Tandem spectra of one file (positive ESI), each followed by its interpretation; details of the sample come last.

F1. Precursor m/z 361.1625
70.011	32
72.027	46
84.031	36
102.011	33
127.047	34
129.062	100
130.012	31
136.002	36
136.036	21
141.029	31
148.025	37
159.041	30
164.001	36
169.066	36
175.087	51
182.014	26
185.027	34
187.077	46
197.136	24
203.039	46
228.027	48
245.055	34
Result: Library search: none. Formula: undetermined. RT = 19 s

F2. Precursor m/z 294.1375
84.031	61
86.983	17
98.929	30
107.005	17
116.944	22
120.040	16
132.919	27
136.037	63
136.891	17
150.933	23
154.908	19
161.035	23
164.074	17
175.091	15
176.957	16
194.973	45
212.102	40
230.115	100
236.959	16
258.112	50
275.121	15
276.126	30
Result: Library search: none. Formula: undetermined. Mass differences fit H2O to 276.126. RT = 25 s

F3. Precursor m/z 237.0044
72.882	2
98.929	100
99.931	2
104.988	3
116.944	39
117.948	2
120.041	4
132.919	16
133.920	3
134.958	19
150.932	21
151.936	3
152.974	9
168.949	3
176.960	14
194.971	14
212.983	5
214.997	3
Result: Likely inorganic or metal-containing ion. RT = 69 s

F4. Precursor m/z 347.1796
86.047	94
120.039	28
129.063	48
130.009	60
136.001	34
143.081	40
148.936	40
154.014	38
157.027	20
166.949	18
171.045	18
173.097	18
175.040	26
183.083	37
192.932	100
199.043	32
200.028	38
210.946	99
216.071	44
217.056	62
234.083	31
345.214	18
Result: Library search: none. Formula: undetermined. RT = 27 s

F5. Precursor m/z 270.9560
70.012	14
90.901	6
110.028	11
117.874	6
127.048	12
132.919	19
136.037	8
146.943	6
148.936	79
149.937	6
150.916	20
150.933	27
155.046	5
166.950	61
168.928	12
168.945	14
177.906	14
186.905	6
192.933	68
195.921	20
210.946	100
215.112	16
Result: Likely inorganic or metal-containing ion. RT = 30 s

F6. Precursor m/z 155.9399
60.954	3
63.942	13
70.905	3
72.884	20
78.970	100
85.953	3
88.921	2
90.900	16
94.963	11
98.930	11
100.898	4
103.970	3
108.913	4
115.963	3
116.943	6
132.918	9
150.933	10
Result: Likely inorganic or metal-containing ion. RT = 39 s

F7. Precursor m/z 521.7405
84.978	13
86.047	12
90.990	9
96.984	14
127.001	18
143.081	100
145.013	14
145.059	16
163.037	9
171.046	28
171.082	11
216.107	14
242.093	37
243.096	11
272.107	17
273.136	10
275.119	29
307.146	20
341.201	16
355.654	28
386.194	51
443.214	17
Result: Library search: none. Formula: undetermined. RT = 34 s

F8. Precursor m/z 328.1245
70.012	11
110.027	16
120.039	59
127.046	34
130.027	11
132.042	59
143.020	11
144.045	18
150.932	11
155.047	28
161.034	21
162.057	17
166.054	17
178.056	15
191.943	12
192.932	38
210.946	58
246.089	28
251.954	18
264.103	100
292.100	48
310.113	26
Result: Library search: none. Formula: undetermined. Mass differences fit H2O to 310.113. RT = 31 s

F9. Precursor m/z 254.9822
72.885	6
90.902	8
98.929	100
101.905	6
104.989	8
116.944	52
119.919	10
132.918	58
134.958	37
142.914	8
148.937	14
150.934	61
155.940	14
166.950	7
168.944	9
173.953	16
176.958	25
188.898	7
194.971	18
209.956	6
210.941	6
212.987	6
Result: Likely inorganic or metal-containing ion. RT = 70 s

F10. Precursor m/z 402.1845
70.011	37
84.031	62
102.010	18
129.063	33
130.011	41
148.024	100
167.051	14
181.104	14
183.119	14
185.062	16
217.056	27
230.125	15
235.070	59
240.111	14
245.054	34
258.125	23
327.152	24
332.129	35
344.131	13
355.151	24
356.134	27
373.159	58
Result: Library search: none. Formula: undetermined. Mass differences fit C2H5NO2 to 327.152. RT = 50 s

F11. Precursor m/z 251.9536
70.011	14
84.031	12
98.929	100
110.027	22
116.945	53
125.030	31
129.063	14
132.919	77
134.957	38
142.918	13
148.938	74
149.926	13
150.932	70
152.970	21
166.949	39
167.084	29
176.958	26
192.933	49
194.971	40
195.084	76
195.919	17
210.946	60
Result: Likely inorganic or metal-containing ion. RT = 37 s

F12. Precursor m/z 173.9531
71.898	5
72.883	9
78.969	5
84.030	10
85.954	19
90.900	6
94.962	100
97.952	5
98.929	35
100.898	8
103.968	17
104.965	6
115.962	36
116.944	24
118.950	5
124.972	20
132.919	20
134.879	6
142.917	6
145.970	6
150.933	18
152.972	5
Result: Likely inorganic or metal-containing ion. RT = 41 s

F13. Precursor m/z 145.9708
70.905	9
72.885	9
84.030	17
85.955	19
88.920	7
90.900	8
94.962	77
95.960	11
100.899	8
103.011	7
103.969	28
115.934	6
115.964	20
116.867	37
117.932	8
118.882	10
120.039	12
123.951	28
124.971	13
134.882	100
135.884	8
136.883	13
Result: Likely inorganic or metal-containing ion. RT = 25 s

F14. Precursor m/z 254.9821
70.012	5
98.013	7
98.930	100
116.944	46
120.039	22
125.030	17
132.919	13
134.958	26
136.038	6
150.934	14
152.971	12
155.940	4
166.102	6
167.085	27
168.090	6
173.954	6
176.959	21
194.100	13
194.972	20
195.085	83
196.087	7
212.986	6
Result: Likely inorganic or metal-containing ion. RT = 24 s

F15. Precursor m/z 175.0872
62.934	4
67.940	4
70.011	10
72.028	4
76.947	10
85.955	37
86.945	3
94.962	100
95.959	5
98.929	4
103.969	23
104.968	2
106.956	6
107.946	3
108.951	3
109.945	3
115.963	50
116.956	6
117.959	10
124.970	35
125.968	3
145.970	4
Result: Likely inorganic or metal-containing ion. RT = 18 s

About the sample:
Sample origin: Akkermansia muciniphila
Mass spectrometer: impact HD
Treatment: no supplement (control)
Time: 48 h
Extract: 50% methanol-water
Medium: diluted BHI
Strain: ATCC BAA-835
Setting: anaerobic
Data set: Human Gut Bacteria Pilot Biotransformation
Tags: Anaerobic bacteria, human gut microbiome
